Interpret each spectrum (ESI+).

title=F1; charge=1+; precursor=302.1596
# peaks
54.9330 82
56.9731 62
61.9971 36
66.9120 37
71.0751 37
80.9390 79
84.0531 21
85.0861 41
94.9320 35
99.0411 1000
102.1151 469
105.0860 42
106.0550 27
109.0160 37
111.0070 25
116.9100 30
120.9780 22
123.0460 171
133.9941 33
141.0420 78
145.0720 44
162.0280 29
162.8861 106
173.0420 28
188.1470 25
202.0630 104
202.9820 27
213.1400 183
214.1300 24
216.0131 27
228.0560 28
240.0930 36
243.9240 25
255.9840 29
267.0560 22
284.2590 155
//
The ion is C14H24NO6+. This scan alone may not settle the call. Much of the strong signal is not assigned to this ion. It comes off at 805 s.

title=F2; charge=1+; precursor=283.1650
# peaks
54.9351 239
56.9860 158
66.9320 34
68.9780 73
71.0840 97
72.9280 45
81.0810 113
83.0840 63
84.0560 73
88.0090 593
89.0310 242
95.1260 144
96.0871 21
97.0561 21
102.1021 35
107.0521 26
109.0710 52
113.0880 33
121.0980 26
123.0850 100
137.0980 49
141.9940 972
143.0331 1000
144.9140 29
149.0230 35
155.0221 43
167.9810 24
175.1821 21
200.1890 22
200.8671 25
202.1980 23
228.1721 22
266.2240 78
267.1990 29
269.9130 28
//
Ion formula probably C14H23N2O4+. This scan alone may not settle the call. Much of the strong signal is not assigned to this ion. It comes off at 806 s.

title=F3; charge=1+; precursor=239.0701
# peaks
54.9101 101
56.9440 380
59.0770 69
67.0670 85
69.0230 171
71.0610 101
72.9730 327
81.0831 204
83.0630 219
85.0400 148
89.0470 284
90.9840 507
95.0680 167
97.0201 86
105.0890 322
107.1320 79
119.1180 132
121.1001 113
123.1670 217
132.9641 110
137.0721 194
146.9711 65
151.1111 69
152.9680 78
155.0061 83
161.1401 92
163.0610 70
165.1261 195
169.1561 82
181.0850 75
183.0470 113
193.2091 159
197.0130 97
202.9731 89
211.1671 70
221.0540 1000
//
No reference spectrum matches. Formula: undetermined. It comes off at 805 s.

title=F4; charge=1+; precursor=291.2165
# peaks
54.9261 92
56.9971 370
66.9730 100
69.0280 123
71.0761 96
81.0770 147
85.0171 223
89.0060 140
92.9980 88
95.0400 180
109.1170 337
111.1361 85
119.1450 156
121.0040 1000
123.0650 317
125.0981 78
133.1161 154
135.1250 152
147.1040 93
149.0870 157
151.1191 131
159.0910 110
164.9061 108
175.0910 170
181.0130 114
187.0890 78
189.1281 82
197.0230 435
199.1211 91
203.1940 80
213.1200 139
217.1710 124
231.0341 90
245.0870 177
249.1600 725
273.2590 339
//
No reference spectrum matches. Formula: undetermined. It comes off at 805 s.

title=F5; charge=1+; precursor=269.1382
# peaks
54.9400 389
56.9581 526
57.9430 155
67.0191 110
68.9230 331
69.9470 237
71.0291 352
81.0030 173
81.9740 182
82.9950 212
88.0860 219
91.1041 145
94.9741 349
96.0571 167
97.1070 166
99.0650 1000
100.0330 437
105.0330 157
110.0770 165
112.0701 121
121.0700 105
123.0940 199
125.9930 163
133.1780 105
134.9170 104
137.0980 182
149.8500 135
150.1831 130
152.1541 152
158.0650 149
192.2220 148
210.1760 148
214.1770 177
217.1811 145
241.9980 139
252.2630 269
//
Ion formula probably C14H21O5+. Another ion of the same compound would help confirm this. Much of the strong signal is not assigned to this ion. It comes off at 804 s.

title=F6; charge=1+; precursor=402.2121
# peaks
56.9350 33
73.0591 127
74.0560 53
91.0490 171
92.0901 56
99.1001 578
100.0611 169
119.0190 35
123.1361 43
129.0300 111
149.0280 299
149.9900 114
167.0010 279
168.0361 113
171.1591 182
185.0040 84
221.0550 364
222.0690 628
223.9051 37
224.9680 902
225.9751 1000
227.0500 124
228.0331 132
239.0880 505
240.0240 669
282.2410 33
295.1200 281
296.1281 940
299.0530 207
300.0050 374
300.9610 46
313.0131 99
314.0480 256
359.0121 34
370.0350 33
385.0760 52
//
Likely siloxane background ion. This scan alone may not settle the call. Estimated probability 0.93. It comes off at 806 s.

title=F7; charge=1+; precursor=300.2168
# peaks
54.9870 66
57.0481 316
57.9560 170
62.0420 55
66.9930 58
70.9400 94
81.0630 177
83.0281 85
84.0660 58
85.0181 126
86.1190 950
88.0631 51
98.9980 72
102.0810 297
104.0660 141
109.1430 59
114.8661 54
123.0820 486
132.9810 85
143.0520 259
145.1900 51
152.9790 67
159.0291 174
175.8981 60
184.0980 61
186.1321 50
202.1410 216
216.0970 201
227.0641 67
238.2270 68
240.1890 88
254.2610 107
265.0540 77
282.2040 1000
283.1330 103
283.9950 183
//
Ion formula probably C16H30NO4+. It comes off at 804 s.

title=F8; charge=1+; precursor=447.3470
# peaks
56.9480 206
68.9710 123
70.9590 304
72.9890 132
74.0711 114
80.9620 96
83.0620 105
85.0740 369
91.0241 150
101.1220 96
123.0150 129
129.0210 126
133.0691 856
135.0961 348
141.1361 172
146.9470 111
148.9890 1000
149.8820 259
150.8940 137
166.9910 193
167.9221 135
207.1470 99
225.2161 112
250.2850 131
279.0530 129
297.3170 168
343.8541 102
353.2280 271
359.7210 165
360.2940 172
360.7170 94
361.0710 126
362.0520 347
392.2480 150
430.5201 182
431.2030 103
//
Ion formula probably C28H47O4+. Much of the strong signal is not assigned to this ion. It comes off at 804 s.

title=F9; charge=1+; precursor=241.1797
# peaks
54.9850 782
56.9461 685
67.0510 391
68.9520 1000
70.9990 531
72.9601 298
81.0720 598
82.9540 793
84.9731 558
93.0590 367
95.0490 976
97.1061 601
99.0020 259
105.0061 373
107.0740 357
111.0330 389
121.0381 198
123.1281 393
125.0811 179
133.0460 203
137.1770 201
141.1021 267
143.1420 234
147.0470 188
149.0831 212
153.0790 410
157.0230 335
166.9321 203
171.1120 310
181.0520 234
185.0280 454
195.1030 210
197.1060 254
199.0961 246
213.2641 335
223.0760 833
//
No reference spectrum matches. Formula: undetermined. It comes off at 804 s.

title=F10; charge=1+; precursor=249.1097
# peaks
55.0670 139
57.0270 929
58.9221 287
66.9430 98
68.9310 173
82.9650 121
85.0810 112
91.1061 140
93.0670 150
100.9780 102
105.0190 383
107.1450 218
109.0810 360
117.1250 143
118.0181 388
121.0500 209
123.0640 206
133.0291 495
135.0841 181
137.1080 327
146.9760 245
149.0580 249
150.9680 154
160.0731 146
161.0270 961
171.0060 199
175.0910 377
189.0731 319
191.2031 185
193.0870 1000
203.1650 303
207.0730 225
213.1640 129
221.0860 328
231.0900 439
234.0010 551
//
The ion is C12H18NaO4+. Another ion of the same compound would help confirm this. It comes off at 804 s.

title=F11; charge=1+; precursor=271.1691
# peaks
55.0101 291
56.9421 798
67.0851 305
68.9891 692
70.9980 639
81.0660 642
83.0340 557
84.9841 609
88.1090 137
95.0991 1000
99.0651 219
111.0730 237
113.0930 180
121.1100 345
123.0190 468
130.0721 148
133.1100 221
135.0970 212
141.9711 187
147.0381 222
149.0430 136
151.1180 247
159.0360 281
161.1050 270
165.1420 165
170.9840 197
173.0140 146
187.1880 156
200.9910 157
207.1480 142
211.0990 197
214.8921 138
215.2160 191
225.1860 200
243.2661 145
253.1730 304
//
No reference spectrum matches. Formula: undetermined. It comes off at 805 s.

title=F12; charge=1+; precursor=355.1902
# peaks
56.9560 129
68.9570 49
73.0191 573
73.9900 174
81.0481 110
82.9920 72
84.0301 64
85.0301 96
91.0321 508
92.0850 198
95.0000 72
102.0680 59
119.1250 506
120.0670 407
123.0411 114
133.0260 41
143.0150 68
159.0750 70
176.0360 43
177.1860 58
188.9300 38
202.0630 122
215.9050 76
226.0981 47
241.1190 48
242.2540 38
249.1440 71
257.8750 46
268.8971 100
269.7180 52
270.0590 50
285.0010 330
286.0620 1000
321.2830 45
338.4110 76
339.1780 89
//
Likely siloxane background ion. This scan alone may not settle the call. Estimated probability 0.93. It comes off at 806 s.

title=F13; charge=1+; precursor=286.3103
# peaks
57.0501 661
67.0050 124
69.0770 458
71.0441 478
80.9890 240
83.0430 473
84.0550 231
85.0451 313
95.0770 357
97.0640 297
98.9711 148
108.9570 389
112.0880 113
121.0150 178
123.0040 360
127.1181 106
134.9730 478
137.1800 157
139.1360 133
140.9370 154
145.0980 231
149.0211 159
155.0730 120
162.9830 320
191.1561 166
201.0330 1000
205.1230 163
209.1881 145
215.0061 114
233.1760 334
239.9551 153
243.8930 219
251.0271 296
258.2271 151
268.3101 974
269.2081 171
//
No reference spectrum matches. Formula: undetermined. It comes off at 805 s.

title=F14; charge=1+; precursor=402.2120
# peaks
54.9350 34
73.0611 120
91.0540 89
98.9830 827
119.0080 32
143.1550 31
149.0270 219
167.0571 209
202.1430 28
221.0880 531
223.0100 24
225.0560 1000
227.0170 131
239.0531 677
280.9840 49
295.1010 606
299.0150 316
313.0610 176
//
Likely siloxane background ion. This scan alone may not settle the call. Estimated probability 0.93. It comes off at 805 s.

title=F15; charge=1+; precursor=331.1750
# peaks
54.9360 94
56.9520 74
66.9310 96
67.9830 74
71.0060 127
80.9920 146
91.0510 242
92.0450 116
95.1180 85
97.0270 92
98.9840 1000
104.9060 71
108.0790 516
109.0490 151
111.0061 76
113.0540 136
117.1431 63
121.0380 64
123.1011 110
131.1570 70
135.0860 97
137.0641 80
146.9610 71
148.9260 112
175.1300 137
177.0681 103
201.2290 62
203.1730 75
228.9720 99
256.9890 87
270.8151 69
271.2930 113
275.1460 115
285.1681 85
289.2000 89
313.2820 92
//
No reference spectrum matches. Formula: undetermined. It comes off at 805 s.

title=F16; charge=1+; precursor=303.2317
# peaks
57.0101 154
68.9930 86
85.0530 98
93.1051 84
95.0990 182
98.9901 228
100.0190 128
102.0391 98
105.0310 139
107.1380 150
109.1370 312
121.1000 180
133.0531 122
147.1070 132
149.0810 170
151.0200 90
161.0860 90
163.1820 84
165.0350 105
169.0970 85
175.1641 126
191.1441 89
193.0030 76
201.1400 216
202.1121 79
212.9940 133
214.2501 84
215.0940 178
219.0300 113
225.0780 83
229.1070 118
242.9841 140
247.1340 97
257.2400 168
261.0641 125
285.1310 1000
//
Ion formula probably C20H31O2+. It comes off at 805 s.

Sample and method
Source: Homo sapiens
Acquired on: Orbitrap Eclipse
Study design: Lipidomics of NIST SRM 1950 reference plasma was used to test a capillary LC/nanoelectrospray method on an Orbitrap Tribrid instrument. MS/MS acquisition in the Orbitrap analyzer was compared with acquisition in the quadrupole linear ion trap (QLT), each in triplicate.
Method: MS/MS in quadrupole linear ion trap
Material: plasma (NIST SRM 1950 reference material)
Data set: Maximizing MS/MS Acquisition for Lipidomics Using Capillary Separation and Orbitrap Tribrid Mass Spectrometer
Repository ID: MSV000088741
